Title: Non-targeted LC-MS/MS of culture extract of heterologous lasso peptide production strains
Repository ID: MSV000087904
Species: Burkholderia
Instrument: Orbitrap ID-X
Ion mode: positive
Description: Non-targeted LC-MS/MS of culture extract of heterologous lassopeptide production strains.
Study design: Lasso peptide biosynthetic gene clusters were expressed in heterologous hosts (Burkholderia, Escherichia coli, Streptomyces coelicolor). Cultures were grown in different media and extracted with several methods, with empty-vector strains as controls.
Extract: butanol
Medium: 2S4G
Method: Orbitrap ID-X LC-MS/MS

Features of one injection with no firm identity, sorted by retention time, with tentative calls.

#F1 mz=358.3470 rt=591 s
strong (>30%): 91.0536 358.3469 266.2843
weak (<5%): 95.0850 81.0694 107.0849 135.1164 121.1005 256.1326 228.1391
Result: Tentatively benzyl-[(E)-hexadec-9-enyl]-dimethylazanium, CCCCCCC=CCCCCCCCC[N+](C)(C)Cc1ccccc1 or a related isomer (C25H44N, [M]+). Estimated probability 0.56.
Structure candidates for C25H44N [M]+, most likely first: benzyl-[(E)-hexadec-9-enyl]-dimethylazanium, CCCCCCC=CCCCCCCCC[N+](C)(C)Cc1ccccc1, p=56%; not listed, p=44%
Peak formulas, by exact mass: 91.0536 = C7H7+; 266.2843 = C18H36N+; 358.3469 = precursor

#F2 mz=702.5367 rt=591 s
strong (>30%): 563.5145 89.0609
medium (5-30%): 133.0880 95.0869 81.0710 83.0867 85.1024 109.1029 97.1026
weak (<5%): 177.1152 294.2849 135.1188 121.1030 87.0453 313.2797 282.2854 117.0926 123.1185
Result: Ion formula probably C35H76NO12+. The call may need more than this one scan.

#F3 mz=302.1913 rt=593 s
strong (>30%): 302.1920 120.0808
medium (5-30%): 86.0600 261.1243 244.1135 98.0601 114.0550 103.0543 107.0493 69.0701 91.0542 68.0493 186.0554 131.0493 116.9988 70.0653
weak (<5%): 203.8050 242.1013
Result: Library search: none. Candidate ion formulas, none certain: C22H24N+, score 0.35. Fragments with one fitting formula: 120.0808 C8H10N+, 114.0550 C5H8NO2+, 103.0543 C8H7+, 98.0601 C5H8NO+, 91.0542 C7H7+, 86.0600 C4H8NO+, 70.0653 C4H8N+, 69.0701 C5H9+, 68.0493 C4H6N+. Possible markers: 120.0808 (phenylalanine immonium).

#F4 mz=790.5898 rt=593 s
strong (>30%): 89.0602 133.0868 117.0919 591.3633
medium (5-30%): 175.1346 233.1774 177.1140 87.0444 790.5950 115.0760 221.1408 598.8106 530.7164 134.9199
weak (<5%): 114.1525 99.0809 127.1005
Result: Ion formula probably C39H84NO14+. Likely class: Organooxygen compounds. This scan alone may not settle the call. Estimated probability 0.75.
Peak formulas, by exact mass: 87.0444 = C4H7O2+; 89.0602 = C4H9O2+; 99.0809 = C6H11O+; 115.0760 = C6H11O2+; 117.0919 = C6H13O2+; 133.0868 = C6H13O3+; 177.1140 = C11H15NO+•; 233.1774 = C15H23NO+•; 790.5950 = precursor

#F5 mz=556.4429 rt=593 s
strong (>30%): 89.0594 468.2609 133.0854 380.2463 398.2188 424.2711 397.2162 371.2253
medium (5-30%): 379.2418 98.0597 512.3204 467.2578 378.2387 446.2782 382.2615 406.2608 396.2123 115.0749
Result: Ion formula probably C28H62NO9+.

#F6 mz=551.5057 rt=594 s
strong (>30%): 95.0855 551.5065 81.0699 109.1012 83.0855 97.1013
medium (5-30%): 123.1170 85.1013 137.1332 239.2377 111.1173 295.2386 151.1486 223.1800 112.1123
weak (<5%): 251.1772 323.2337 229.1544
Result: Ion formula probably C35H67O4+.
Peak formulas, by exact mass: 81.0699 = C6H9+; 83.0855 = C6H11+; 85.1013 = C6H13+; 95.0855 = C7H11+; 97.1013 = C7H13+; 109.1012 = C8H13+; 111.1173 = C8H15+; 123.1170 = C9H15+; 137.1332 = C10H17+; 151.1486 = C11H19+; 239.2377 = C16H31O+; 551.5065 = precursor

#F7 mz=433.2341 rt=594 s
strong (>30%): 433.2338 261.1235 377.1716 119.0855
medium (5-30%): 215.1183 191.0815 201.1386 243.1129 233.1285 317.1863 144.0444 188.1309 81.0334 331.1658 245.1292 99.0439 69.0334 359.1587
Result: Ion formula probably C23H33N2O6+. Estimated probability 0.79.
Peak formulas, by exact mass: 69.0334 = C4H5O+; 81.0334 = C5H5O+; 99.0439 = C5H7O2+; 119.0855 = C9H11+; 144.0444 = C9H6NO+; 188.1309 = C12H16N2+•; 191.0815 = C10H11N2O2+; 201.1386 = C13H17N2+; 215.1183 = C13H15N2O+; 233.1285 = C13H17N2O2+; 243.1129 = C14H15N2O2+; 245.1292 = C14H17N2O2+; 261.1235 = C14H17N2O3+; 317.1863 = C18H25N2O3+; 331.1658 = C18H23N2O4+; 377.1716 = C19H25N2O6+; 433.2338 = precursor

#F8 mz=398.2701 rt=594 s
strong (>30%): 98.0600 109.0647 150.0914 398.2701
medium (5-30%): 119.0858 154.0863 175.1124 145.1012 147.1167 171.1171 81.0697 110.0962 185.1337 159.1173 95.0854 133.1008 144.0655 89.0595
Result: Ion formula probably C25H36NO3+. Estimated probability 0.59.
Peak formulas, by exact mass: 81.0697 = C6H9+; 95.0854 = C7H11+; 98.0600 = C5H8NO+; 109.0647 = C7H9O+; 110.0962 = C7H12N+; 119.0858 = C9H11+; 133.1008 = C10H13+; 144.0655 = C6H10NO3+; 145.1012 = C11H13+; 147.1167 = C11H15+; 150.0914 = C9H12NO+; 154.0863 = C8H12NO2+; 159.1173 = C12H15+; 171.1171 = C13H15+; 175.1124 = C12H15O+; 398.2701 = precursor

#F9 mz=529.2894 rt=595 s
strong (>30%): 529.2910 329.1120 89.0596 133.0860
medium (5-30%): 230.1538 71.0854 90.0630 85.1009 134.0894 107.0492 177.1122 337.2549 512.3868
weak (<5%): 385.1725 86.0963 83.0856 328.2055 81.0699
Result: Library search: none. Candidate ion formulas, none certain: C27H42N2NaO7+, score 0.09. Fragments with one fitting formula: 133.0860 C6H13O3+, 107.0492 C7H7O+, 89.0596 C4H9O2+, 86.0963 C5H12N+, 85.1009 C6H13+, 83.0856 C6H11+, 81.0699 C6H9+, 71.0854 C5H11+. Possible markers: 133.0860 (polyethylene glycol unit), 89.0596 (polyethylene glycol unit).

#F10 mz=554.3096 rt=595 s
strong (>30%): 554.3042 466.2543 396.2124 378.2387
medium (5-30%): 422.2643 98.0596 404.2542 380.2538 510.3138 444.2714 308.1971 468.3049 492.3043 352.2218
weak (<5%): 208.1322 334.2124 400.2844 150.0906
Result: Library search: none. No formula scored well.

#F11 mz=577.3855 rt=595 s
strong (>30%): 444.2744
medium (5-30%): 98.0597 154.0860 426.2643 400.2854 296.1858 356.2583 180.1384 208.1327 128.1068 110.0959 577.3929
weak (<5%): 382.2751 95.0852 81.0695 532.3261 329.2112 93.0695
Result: Ion formula probably C32H53N2O7+. Estimated probability 0.81.
Peak formulas, by exact mass: 95.0852 = C7H11+; 98.0597 = C5H8NO+; 110.0959 = C7H12N+; 128.1068 = C7H14NO+; 154.0860 = C8H12NO2+; 180.1384 = C11H18NO+; 208.1327 = C12H18NO2+; 296.1858 = C16H26NO4+; 356.2583 = C23H34NO2+; 382.2751 = C25H36NO2+; 400.2854 = C25H38NO3+; 444.2744 = C26H38NO5+

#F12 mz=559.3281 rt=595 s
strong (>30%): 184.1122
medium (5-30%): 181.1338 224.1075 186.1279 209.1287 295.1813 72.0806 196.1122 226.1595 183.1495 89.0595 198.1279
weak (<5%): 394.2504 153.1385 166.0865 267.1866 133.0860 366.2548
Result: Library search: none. Candidate ion formulas, none certain: C33H43N4O4+, score 0.18. Fragments with one fitting formula: 89.0595 C4H9O2+, 72.0806 C4H10N+.

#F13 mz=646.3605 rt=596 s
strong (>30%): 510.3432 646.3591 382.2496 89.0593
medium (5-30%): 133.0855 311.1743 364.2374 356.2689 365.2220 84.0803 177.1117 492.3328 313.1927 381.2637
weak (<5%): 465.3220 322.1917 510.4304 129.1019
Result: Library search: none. No formula scored well. Fragments with one fitting formula: 89.0593 C4H9O2+, 84.0803 C5H10N+. Possible markers: 89.0593 (polyethylene glycol unit).

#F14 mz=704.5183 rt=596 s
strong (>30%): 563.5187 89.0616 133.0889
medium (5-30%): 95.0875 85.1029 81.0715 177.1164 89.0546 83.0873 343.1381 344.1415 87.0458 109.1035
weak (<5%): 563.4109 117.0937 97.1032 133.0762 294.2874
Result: Ion formula C34H74NO13+; adduct and structure open. This scan alone may not settle the call. Much of the strong signal is not assigned to this ion.

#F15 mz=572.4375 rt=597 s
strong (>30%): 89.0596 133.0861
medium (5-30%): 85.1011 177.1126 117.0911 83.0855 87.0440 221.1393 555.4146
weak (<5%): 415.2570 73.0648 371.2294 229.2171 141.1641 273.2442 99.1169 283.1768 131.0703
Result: Tentatively CCCCCCCCCCOCCOCCOCCOCCOCCOCCOCCOCCOCCO or a related isomer (C28H58O10, [M+NH4]+). Likely class: Organooxygen compounds. Estimated probability 0.52.
Structure candidates for C28H58O10 [M+NH4]+, most likely first: CCCCCCCCCCOCCOCCOCCOCCOCCOCCOCCOCCOCCO, p=52%; CC(C)CCCCCCCOCCOCCOCCOCCOCCOCCOCCOCCOCCO, p=4%; not listed, p=44%
Peak formulas, by exact mass: 73.0648 = C4H9O+; 83.0855 = C6H11+; 85.1011 = C6H13+; 87.0440 = C4H7O2+; 89.0596 = C4H9O2+; 117.0911 = C6H13O2+; 133.0861 = C6H13O3+; 177.1126 = C8H17O4+; 221.1393 = C10H21O5+

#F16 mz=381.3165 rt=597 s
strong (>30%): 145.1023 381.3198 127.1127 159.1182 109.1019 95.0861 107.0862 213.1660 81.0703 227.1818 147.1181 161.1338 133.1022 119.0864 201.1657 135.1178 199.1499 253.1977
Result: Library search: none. No formula scored well. Fragments with one fitting formula: 95.0861 C7H11+, 81.0703 C6H9+.

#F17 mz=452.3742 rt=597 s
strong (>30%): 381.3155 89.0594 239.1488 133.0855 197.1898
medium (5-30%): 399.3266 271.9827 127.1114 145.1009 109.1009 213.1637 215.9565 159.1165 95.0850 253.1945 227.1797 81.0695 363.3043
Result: C27H50NO4+; most likely C27H46O4 as [M+NH4]+. No structure assigned. Likely class: Steroids and steroid derivatives. Estimated probability 0.78.
Peak formulas, by exact mass: 81.0695 = C6H9+; 95.0850 = C7H11+; 109.1009 = C8H13+; 127.1114 = C8H15O+; 145.1009 = C11H13+; 159.1165 = C12H15+; 197.1898 = C13H25O+; 213.1637 = C16H21+; 227.1797 = C17H23+; 363.3043 = C27H39+; 381.3155 = C27H41O+; 399.3266 = C27H43O2+

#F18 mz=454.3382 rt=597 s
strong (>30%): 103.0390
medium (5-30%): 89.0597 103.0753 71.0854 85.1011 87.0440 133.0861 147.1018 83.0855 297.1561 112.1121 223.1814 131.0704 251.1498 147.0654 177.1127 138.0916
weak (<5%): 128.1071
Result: Tentatively CCCCCCCCCCOCCOCCOCCOCCOCCOCC(=O)O or a related isomer (C22H44O8, [M+NH4]+). Likely class: Carboxylic acids and derivatives. Estimated probability 0.54.
Structure candidates for C22H44O8 [M+NH4]+, most likely first: CCCCCCCCCCOCCOCCOCCOCCOCCOCC(=O)O, p=54%; not listed, p=46%
Peak formulas, by exact mass: 71.0854 = C5H11+; 83.0855 = C6H11+; 85.1011 = C6H13+; 87.0440 = C4H7O2+; 89.0597 = C4H9O2+; 103.0390 = C4H7O3+; 103.0753 = C5H11O2+; 131.0704 = C6H11O3+; 133.0861 = C6H13O3+; 147.0654 = C6H11O4+; 147.1018 = C7H15O3+; 177.1127 = C8H17O4+; 251.1498 = C11H23O6+

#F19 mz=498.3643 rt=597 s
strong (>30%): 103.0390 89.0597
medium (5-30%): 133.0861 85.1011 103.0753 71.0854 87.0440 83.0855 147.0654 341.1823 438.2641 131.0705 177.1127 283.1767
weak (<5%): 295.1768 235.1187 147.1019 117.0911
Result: Tentatively CCCCCCCCCCOCCOCCOCCOCCOCCOCCOCC(=O)O or a related isomer (C24H48O9, [M+NH4]+). Likely class: Carboxylic acids and derivatives. Estimated probability 0.70.
Structure candidates for C24H48O9 [M+NH4]+, most likely first: CCCCCCCCCCOCCOCCOCCOCCOCCOCCOCC(=O)O, p=70%; not listed, p=30%
Peak formulas, by exact mass: 71.0854 = C5H11+; 83.0855 = C6H11+; 85.1011 = C6H13+; 87.0440 = C4H7O2+; 89.0597 = C4H9O2+; 103.0390 = C4H7O3+; 103.0753 = C5H11O2+; 131.0705 = C6H11O3+; 133.0861 = C6H13O3+; 147.0654 = C6H11O4+; 147.1019 = C7H15O3+; 177.1127 = C8H17O4+; 235.1187 = C10H19O6+

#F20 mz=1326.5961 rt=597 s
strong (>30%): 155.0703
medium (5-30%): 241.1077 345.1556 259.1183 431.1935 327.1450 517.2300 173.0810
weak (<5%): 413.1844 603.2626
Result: C60H96NO31+; most likely C60H92O31 as [M+NH4]+. No structure assigned. This ion alone may not settle the call. Estimated probability 0.83.
Peak formulas, by exact mass: 155.0703 = C8H11O3+; 173.0810 = C8H13O4+; 241.1077 = C12H17O5+; 259.1183 = C12H19O6+; 327.1450 = C16H23O7+; 345.1556 = C16H25O8+; 431.1935 = C23H29NO7+•; 517.2300 = C24H37O12+

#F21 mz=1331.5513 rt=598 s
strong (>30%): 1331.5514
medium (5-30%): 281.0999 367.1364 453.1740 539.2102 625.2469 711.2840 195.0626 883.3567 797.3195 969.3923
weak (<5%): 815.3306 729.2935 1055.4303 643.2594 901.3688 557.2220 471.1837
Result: C60H92NaO31+; most likely C60H92O31 as [M+Na]+. No structure assigned. Estimated probability 0.86.
Structure candidates for C60H92O31 [M+Na]+, most likely first: CC(O)CC(=O)OC(C)CC(=O)OC(C)CC(=O)OC(C)CC(=O)OC(C)CC(=O)OC(C)CC(=O)OC(C)CC(=O)OC(C)CC(=O)OC(C)CC(=O)OC(C)CC(=O)OC(C)CC(=O)OC(C)CC(=O)OC(C)CC(=O)OC(C)CC(=O)OC(C)CC(=O)O (in silico), p=19%; not listed, p=81%
Peak formulas, by exact mass: 195.0626 = C8H12NaO4+; 281.0999 = C12H18NaO6+; 367.1364 = C16H24NaO8+; 453.1740 = C20H30NaO10+; 471.1837 = C20H32NaO11+; 969.3923 = C44H66NaO22+; 1331.5514 = precursor

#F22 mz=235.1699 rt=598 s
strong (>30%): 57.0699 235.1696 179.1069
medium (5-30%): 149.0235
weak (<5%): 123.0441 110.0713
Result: [M+H]+ of C15H22O2; best candidate, uncertain: 3,5-Ditert-butyl-4-hydroxybenzaldehyde, CC(C)(C)c1cc(C=O)cc(C(C)(C)C)c1O. Estimated probability 0.55.
Structure candidates for C15H22O2 [M+H]+, most likely first: 3,5-Ditert-butyl-4-hydroxybenzaldehyde, CC(C)(C)c1cc(C=O)cc(C(C)(C)C)c1O, p=55%; 3,5-Di-tert-butylsalicylaldehyde, CC(C)(C)c1cc(C=O)c(O)c(C(C)(C)C)c1, p=6%; not listed, p=39%
Peak formulas, by exact mass: 57.0699 = C4H9+; 123.0441 = C7H7O2+; 179.1069 = C11H15O2+; 235.1696 = precursor

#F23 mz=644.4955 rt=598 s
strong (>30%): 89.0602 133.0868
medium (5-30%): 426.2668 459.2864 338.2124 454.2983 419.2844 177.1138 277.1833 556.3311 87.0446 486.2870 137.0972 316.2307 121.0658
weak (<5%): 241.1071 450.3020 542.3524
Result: Ion formula probably C32H70NO11+. Likely class: Organooxygen compounds. This scan alone may not settle the call. Estimated probability 0.90.
Structure candidates for C32H66O11 [M+NH4]+, most likely first: CCCCCCCCCCCCOCCOCCOCCOCCOCCOCCOCCOCCOCCOCCO, p=12%; CCCCCCCCOCCOCCOCCOCCOCCOCCOCCOCCOCCOCCOCCCC, p=11%; not listed, p=77%
Peak formulas, by exact mass: 87.0446 = C4H7O2+; 89.0602 = C4H9O2+; 121.0658 = C8H9O+; 133.0868 = C6H13O3+; 241.1071 = C12H17O5+; 277.1833 = C20H23N+•

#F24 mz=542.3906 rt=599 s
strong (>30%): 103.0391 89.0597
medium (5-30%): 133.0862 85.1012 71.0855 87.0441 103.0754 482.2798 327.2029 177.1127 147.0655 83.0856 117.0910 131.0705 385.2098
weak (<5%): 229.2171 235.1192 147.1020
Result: Tentatively CCCCCCCCCCOCCOCCOCCOCCOCCOCCOCCOCC(=O)O or a related isomer (C26H52O10, [M+NH4]+). Likely class: Carboxylic acids and derivatives. Estimated probability 0.67.
Structure candidates for C26H52O10 [M+NH4]+, most likely first: CCCCCCCCCCOCCOCCOCCOCCOCCOCCOCCOCC(=O)O, p=67%; not listed, p=33%
Peak formulas, by exact mass: 71.0855 = C5H11+; 83.0856 = C6H11+; 85.1012 = C6H13+; 87.0441 = C4H7O2+; 89.0597 = C4H9O2+; 103.0391 = C4H7O3+; 103.0754 = C5H11O2+; 117.0910 = C6H13O2+; 131.0705 = C6H11O3+; 133.0862 = C6H13O3+; 147.0655 = C6H11O4+; 147.1020 = C7H15O3+; 177.1127 = C8H17O4+; 229.2171 = C14H29O2+

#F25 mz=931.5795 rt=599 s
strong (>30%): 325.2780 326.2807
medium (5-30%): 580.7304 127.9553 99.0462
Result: Probably LPE 17:1, C22H44NO7P, as [2M+H]+. This ion alone may not settle the call. Estimated probability 0.78.
